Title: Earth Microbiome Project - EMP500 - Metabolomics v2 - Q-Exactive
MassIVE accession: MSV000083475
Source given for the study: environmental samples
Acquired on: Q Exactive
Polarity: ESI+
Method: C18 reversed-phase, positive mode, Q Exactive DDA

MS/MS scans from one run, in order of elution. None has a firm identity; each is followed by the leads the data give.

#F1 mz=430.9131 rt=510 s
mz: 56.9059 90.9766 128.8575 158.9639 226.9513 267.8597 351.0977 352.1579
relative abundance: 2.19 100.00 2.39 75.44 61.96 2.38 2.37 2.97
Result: Probably not a sample metabolite as such: salt cluster ion, C6H6O12Na7+.

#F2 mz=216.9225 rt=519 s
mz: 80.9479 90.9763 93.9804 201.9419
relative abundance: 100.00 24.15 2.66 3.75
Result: Likely inorganic or metal-containing ion.

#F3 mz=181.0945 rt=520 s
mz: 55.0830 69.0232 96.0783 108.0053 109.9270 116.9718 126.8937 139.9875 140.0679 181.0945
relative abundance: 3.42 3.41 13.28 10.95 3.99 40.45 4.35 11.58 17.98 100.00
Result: Ion formula probably C7H14N2NaO2+.

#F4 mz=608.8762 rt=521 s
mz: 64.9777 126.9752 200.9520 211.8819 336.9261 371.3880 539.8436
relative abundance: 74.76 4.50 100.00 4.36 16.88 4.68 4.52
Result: Likely inorganic or metal-containing ion.

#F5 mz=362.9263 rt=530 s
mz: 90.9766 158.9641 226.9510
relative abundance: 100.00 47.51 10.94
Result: Probably not a sample metabolite as such: salt cluster ion, C5H5O10Na6+.

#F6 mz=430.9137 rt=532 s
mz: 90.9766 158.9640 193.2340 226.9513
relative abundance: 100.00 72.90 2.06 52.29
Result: Probably not a sample metabolite as such: salt cluster ion, C6H6O12Na7+.

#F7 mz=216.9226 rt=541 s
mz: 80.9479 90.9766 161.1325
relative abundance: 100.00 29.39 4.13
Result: Probably not a sample metabolite as such: salt cluster ion, C2O2ClF3Na3+. This scan alone may not settle the call.

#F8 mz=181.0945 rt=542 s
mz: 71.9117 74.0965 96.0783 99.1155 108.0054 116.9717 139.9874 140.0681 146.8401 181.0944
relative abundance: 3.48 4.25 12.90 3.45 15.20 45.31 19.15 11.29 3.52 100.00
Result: Ion formula probably C7H14N2NaO2+.

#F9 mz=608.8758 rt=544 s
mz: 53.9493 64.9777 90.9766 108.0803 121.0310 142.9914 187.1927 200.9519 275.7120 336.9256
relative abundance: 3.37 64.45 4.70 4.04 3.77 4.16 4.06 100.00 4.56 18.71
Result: Likely inorganic or metal-containing ion.

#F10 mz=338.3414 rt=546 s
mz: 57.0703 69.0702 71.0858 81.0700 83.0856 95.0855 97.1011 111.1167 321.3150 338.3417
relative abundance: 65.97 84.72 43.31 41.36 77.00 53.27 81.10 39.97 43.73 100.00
ann: [C4H9+] [C5H9+] [C5H11+] [C6H9+] [C6H11+] [C7H11+] [C7H13+] [C8H15+] [C22H41O+] [C22H44NO+ (precursor)]
Result: C22H44NO+; most likely C22H43NO as [M+H]+. No structure assigned. Likely class: Fatty Acyls.

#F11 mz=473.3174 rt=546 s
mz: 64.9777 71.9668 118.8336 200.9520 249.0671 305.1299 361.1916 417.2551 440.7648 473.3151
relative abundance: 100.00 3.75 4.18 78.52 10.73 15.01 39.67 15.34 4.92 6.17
ann: - - - - [C13H14O3P+] [C17H22O3P+] [C21H30O3P+] [C25H38O3P+] - [C29H46O3P+ (precursor)]
Result: Ion formula probably C29H46O3P+.
Candidates for C29H45O3P [M+H]+, with the chance of each: bis(2,4-ditert-butylphenyl) methyl phosphite, COP(Oc1ccc(C(C)(C)C)cc1C(C)(C)C)Oc1ccc(C(C)(C)C)cc1C(C)(C)C: 0.09 | CC(C)(C)c1ccc(OP(C)(=O)Oc2ccc(C(C)(C)C)cc2C(C)(C)C)c(C(C)(C)C)c1: 0.08 | not listed: 0.83

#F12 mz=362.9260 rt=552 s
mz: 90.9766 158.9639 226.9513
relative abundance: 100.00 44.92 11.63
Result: Probably not a sample metabolite as such: salt cluster ion, C5H5O10Na6+.

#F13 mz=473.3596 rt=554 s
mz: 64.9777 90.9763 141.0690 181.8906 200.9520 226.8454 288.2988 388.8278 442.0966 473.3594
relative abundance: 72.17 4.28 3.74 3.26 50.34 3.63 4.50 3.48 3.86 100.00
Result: Ion formula probably C28H50NaO4+. This ion alone may not settle the call. Much of the strong signal is not assigned to this ion.

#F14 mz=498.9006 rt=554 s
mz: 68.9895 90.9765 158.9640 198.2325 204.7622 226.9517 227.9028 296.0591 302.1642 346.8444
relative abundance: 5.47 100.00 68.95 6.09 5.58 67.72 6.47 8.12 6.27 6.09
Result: Probably not a sample metabolite as such: salt cluster ion, C7H3O10F6Na6+.

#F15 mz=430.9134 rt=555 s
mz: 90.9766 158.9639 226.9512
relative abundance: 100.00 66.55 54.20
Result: Probably not a sample metabolite as such: salt cluster ion, C6H6O12Na7+.

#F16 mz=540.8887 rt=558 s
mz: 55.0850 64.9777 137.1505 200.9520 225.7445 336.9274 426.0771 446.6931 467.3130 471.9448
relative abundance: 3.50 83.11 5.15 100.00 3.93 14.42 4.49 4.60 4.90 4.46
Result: Likely inorganic or metal-containing ion.

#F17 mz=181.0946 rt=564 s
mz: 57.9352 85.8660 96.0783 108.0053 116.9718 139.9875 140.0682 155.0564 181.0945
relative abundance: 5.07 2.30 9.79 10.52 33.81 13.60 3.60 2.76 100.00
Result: Ion formula probably C7H14N2NaO2+.

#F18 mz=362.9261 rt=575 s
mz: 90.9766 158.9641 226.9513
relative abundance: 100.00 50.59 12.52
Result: Probably not a sample metabolite as such: salt cluster ion, C5H5O10Na6+.

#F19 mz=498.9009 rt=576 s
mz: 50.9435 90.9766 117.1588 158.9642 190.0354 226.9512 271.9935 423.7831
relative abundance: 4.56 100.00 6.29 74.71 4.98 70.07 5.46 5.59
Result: Probably not a sample metabolite as such: salt cluster ion, C7H3O10F6Na6+.

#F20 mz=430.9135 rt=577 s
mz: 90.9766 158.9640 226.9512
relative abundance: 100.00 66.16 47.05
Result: Probably not a sample metabolite as such: salt cluster ion, C6H6O12Na7+.

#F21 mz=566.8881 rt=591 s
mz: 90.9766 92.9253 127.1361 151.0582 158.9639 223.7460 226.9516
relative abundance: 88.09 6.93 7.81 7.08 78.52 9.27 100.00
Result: Likely inorganic or metal-containing ion.

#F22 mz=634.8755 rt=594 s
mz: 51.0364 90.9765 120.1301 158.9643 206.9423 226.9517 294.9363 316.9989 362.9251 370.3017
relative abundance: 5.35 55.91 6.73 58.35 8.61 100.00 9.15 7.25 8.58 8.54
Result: Likely inorganic or metal-containing ion.

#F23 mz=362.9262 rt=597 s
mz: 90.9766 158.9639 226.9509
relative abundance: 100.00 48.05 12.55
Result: Probably not a sample metabolite as such: salt cluster ion, C5H5O10Na6+.

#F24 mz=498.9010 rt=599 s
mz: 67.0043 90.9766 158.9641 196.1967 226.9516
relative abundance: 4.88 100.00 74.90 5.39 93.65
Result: Probably not a sample metabolite as such: salt cluster ion, C7H3O10F6Na6+.

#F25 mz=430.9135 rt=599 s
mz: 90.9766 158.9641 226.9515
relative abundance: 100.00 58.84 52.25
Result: Probably not a sample metabolite as such: salt cluster ion, C6H6O12Na7+.

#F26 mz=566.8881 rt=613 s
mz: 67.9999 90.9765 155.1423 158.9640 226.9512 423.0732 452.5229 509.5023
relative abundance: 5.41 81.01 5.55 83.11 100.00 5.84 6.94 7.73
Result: Likely inorganic or metal-containing ion.

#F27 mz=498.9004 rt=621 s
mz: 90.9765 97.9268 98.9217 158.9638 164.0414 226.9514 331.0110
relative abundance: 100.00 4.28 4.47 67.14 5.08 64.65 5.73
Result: Probably not a sample metabolite as such: salt cluster ion, C7H3O10F6Na6+.

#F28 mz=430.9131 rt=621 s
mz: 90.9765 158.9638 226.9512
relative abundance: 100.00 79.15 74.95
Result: Probably not a sample metabolite as such: salt cluster ion, C6H6O12Na7+.

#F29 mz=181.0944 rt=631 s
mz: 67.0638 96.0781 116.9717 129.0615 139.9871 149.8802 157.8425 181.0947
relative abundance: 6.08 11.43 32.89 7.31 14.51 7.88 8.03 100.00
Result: Composition C7H14N2NaO2+; not identified further. This scan alone may not settle the call.

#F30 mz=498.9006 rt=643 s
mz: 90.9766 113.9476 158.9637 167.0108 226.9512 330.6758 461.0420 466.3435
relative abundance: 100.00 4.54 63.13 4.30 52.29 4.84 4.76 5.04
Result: Probably not a sample metabolite as such: salt cluster ion, C7H3O10F6Na6+.
